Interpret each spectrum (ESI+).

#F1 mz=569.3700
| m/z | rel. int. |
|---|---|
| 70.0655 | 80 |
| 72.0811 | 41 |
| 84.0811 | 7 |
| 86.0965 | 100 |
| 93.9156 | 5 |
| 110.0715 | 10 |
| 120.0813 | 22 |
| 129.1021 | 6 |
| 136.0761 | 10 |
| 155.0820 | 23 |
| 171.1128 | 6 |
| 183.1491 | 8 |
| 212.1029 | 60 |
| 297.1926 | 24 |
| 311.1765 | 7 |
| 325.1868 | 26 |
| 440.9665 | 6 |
Fragments with one fitting formula: 155.0820 C7H11N2O2+, 136.0761 C8H10NO+, 120.0813 C8H10N+, 110.0715 C5H8N3+, 86.0965 C5H12N+, 84.0811 C5H10N+, 72.0811 C4H10N+, 70.0655 C4H8N+. Formula candidates: C32H49N4O5+, score 0.10. Observed at 206 s.

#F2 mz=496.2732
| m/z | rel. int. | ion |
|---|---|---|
| 60.0450 | 7 | C2H6NO+ |
| 70.0656 | 49 | C4H8N+ |
| 72.0812 | 35 | C4H10N+ |
| 84.0447 | 8 | C4H6NO+ |
| 84.0810 | 21 | C5H10N+ |
| 86.0967 | 68 | C5H12N+ |
| 110.0715 | 26 |  |
| 120.0810 | 24 | C8H10N+ |
| 121.1021 | 9 | C9H13+ |
| 126.0221 | 100 | C2H8NO3S+ |
| 133.1017 | 8 | C10H13+ |
| 136.0759 | 10 | C8H10NO+ |
| 196.0277 | 35 | C5H10NO5S+ |
| 208.0646 | 7 | C7H14NO4S+ |
| 241.1585 | 7 | C17H21O+ |
| 274.1110 | 13 | C12H20NO4S+ |
| 293.2271 | 8 | C22H29+ |
| 335.2382 | 31 | C24H31O+ |
| 353.2482 | 12 | C24H33O2+ |
| 460.2552 | 7 |  |
| 478.2672 | 21 |  |
| 496.2731 | 8 | precursor |
C26H42NO6S+; most likely C26H41NO6S as [M+H]+. No structure assigned. Observed at 202 s.

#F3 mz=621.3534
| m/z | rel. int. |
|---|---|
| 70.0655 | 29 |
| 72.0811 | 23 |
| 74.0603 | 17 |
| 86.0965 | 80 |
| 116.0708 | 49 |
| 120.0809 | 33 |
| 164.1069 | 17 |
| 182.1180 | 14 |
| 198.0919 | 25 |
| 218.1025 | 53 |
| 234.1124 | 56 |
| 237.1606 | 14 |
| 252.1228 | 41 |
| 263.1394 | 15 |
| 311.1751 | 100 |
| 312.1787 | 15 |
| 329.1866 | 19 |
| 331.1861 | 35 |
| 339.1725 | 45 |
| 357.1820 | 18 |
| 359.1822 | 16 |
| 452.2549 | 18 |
Fragments with one fitting formula: 120.0809 C8H10N+, 116.0708 C5H10NO2+, 86.0965 C5H12N+, 74.0603 C3H8NO+, 72.0811 C4H10N+, 70.0655 C4H8N+. Observed at 207 s.

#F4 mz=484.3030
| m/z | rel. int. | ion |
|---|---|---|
| 70.0657 | 37 | C4H8N+ |
| 72.0811 | 25 | C4H10N+ |
| 80.0946 | 5 |  |
| 83.9082 | 6 |  |
| 84.0809 | 6 | C5H10N+ |
| 86.0966 | 60 | C5H12N+ |
| 104.0527 | 5 |  |
| 110.0717 | 58 | C5H8N3+ |
| 116.0703 | 5 | C5H10NO2+ |
| 120.0807 | 8 | C8H10N+ |
| 129.1022 | 7 | C6H13N2O+ |
| 156.0769 | 35 | C6H10N3O2+ |
| 191.0875 | 6 |  |
| 438.2987 | 10 | C23H40N3O5+ loss of CH2O2 |
| 484.3026 | 100 | precursor |
Ion formula probably C24H42N3O7+. This scan alone may not settle the call. Observed at 206 s.

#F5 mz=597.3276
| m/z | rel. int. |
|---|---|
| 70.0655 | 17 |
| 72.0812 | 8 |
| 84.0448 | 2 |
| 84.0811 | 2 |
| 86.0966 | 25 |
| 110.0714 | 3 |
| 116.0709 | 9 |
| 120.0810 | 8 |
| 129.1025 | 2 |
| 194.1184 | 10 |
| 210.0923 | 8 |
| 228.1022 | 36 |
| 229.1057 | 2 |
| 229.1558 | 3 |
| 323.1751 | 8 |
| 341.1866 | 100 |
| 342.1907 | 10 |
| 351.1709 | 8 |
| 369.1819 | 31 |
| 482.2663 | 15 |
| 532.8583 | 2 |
Fragments with one fitting formula: 120.0810 C8H10N+, 116.0709 C5H10NO2+, 86.0966 C5H12N+, 72.0812 C4H10N+, 70.0655 C4H8N+. Observed at 204 s.

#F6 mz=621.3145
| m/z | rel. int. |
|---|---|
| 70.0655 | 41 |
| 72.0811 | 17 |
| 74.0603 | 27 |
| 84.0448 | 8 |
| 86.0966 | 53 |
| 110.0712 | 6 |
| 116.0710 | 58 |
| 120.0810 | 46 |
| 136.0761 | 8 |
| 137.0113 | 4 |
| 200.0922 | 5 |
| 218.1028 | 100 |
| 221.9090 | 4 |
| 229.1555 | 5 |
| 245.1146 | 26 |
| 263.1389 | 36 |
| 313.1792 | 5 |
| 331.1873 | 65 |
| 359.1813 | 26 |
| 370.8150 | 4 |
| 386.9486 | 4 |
Fragments with one fitting formula: 136.0761 C8H10NO+, 120.0810 C8H10N+, 116.0710 C5H10NO2+, 110.0712 C5H8N3+, 86.0966 C5H12N+, 84.0448 C4H6NO+, 74.0603 C3H8NO+, 72.0811 C4H10N+, 70.0655 C4H8N+. Observed at 201 s.

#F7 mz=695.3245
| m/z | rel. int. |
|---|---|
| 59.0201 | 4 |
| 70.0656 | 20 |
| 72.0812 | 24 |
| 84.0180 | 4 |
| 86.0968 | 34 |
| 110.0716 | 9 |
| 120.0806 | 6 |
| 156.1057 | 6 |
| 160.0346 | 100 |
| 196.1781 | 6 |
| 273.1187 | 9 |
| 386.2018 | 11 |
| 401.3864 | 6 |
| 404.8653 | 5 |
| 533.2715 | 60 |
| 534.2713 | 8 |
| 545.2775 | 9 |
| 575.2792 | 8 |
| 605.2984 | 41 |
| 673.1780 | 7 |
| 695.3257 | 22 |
Neutral losses: C6H10O5 to 533.2715. Fragments with one fitting formula: 120.0806 C8H10N+, 110.0716 C5H8N3+, 86.0968 C5H12N+, 72.0812 C4H10N+, 70.0656 C4H8N+. Observed at 203 s.

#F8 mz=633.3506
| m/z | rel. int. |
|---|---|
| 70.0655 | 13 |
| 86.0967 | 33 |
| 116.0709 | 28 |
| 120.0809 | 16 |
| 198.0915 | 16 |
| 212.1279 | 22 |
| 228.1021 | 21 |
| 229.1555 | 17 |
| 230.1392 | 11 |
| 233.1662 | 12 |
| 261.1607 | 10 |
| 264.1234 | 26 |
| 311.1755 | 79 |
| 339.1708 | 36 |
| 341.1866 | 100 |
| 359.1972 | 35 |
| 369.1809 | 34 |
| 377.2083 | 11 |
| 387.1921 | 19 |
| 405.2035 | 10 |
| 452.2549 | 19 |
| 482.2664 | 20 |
Fragments with one fitting formula: 120.0809 C8H10N+, 116.0709 C5H10NO2+, 86.0967 C5H12N+, 70.0655 C4H8N+. Observed at 203 s.

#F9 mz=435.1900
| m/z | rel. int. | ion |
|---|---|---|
| 66.0072 | 3 |  |
| 70.0654 | 20 | C4H8N+ |
| 72.0813 | 7 | C4H10N+ |
| 84.0811 | 6 | C5H10N+ |
| 86.0966 | 35 | C5H12N+ |
| 91.9241 | 4 |  |
| 110.0500 | 4 |  |
| 110.0717 | 6 |  |
| 120.0810 | 8 | C8H10N+ |
| 294.0400 | 4 |  |
| 313.3078 | 4 |  |
| 435.1906 | 100 | precursor |
C23H28N2NaO5+; most likely C23H28N2O5 as [M+Na]+. No structure assigned. Class: Cinnamic acids and derivatives. This ion alone may not settle the call. Observed at 207 s.

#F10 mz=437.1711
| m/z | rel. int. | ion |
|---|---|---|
| 70.0655 | 10 | C4H8N+ |
| 72.0812 | 75 | C4H10N+ |
| 86.0965 | 28 | C5H12N+ |
| 116.0708 | 3 |  |
| 120.0806 | 3 |  |
| 129.1026 | 3 |  |
| 346.0699 | 3 |  |
| 348.0891 | 2 |  |
| 349.0714 | 10 | C20H13O6+ loss of C4H12N2 |
| 366.0977 | 9 | C20H16NO6+ loss of C4H9N |
| 367.0809 | 3 |  |
| 378.0977 | 100 | C21H16NO6+ loss of C3H9N |
| 379.1016 | 8 |  |
| 420.1444 | 88 | C24H22NO6+ loss of NH3 |
| 421.1478 | 8 |  |
Ion formula probably C24H25N2O6+. Observed at 201 s.

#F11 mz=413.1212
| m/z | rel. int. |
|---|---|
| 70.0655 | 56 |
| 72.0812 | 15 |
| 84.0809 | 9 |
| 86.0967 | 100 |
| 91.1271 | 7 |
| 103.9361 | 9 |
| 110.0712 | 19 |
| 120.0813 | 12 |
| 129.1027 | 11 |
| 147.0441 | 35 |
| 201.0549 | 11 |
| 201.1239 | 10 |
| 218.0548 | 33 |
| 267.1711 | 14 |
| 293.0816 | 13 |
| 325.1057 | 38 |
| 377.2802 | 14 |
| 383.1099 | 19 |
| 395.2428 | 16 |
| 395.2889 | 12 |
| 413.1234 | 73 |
Neutral losses: CH2O to 383.1099. Fragments with one fitting formula: 129.1027 C6H13N2O+, 120.0813 C8H10N+, 110.0712 C5H8N3+, 86.0967 C5H12N+, 84.0809 C5H10N+, 72.0812 C4H10N+, 70.0655 C4H8N+. Observed at 204 s.

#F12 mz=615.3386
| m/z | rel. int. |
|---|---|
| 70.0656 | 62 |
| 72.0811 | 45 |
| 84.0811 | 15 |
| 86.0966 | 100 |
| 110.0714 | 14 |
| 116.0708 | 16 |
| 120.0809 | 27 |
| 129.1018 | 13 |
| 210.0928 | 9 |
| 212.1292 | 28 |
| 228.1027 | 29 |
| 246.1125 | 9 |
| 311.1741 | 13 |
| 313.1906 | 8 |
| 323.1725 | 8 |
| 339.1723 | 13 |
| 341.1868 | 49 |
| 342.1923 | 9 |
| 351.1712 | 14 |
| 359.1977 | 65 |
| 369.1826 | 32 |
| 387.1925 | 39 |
Fragments with one fitting formula: 120.0809 C8H10N+, 116.0708 C5H10NO2+, 110.0714 C5H8N3+, 86.0966 C5H12N+, 84.0811 C5H10N+, 72.0811 C4H10N+, 70.0656 C4H8N+. Observed at 204 s.

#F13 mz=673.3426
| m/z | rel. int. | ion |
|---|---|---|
| 70.0655 | 13 | C4H8N+ |
| 72.0811 | 5 | C4H10N+ |
| 86.0966 | 25 | C5H12N+ |
| 120.0813 | 4 | C8H10N+ |
| 138.0528 | 15 | C5H9NNaO2+ |
| 206.0790 | 5 | C9H13NNaO3+ |
| 240.1368 | 9 | C14H19NNaO+ |
| 267.1684 | 5 | C12H24N2NaO3+ |
| 297.1560 | 4 |  |
| 301.1529 | 11 | C15H22N2NaO3+ |
| 304.1157 | 13 |  |
| 319.1627 | 22 |  |
| 343.1641 | 8 |  |
| 364.2217 | 12 | C17H31N3NaO4+ |
| 368.2320 | 15 |  |
| 414.2363 | 22 | C21H33N3NaO4+ |
| 456.2461 | 14 | C23H35N3NaO5+ |
| 511.2905 | 42 |  |
| 553.3016 | 34 |  |
| 554.3011 | 4 | C31H42N2O7+• |
| 637.3248 | 11 |  |
| 673.3433 | 100 | precursor |
C32H50N4NaO10+; most likely C32H50N4O10 as [M+Na]+. No structure assigned. Observed at 203 s.
Structure candidates for C32H50N4O10 [M+Na]+, most likely first: 6% CC(C)CC(NC(=O)C(Cc1ccccc1)NCC(=O)C(O)C(O)C(O)CO)C(=O)NC(CC(C)C)C(=O)N1CCCC1C(=O)O (in silico); 3% CCC(C)C(NC(=O)C(Cc1ccccc1)NCC(=O)C(O)C(O)C(O)CO)C(=O)NC(CC(C)C)C(=O)N1CCCC1C(=O)O (in silico); 3% CCC(C)C(NC(=O)C(CC(C)C)NC(=O)C(Cc1ccccc1)NCC(=O)C(O)C(O)C(O)CO)C(=O)N1CCCC1C(=O)O (in silico); 88% other

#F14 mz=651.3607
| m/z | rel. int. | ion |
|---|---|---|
| 86.0966 | 33 | C5H12N+ |
| 116.0707 | 37 | C5H10NO2+ |
| 120.0808 | 14 | C8H10N+ |
| 198.0914 | 13 | C13H12NO+ |
| 212.1283 | 39 | C11H18NO3+ |
| 228.1024 | 21 | C14H14NO2+ |
| 229.1550 | 23 | C11H21N2O3+ |
| 230.1388 | 14 | C11H20NO4+ |
| 233.1652 | 17 | C14H21N2O+ |
| 261.1599 | 15 | C15H21N2O2+ |
| 264.1230 | 68 | C14H18NO4+ |
| 282.1338 | 12 | C14H20NO5+ |
| 311.1753 | 85 | C19H23N2O2+ |
| 339.1708 | 37 | C20H23N2O3+ |
| 341.1865 | 100 | C20H25N2O3+ |
| 351.1714 | 12 | C21H23N2O3+ |
| 359.1971 | 71 | C20H27N2O4+ |
| 369.1815 | 47 | C21H25N2O4+ |
| 377.2080 | 19 | C20H29N2O5+ |
| 387.1918 | 38 | C21H27N2O5+ |
| 452.2548 | 30 | C28H36O5+• |
| 482.2655 | 30 | C29H38O6+• |
Ion formula probably C32H51N4O10+. Observed at 203 s.

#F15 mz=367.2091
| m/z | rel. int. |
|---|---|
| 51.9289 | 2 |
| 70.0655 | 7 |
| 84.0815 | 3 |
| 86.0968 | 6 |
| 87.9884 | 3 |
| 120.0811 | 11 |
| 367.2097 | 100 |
Fragments with one fitting formula: 120.0811 C8H10N+, 86.0968 C5H12N+, 84.0815 C5H10N+, 70.0655 C4H8N+. Observed at 202 s.

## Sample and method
Source: Mus musculus
Instrument: Q Exactive
Preparation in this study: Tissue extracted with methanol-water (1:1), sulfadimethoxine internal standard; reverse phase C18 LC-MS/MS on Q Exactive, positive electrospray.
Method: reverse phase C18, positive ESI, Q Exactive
Extract: methanol-water (1:1)
Data set: ABX 3D Mouse Plates 1-16
Repository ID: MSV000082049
